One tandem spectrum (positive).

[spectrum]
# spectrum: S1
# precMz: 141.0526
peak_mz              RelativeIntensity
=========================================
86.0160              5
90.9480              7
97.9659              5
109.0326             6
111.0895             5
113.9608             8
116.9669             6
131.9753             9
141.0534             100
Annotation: Ion formula probably C5H10NaO3+. This ion alone may not settle the call. RT 0.5 min.

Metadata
Species: Homo sapiens
Instrument: maXis
Study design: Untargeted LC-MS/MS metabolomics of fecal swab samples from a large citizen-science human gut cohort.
Clinical group: healthy
Extract: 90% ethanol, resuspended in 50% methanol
Material: feces
Project: AmericanGut3K dataset
Tags: Fecal
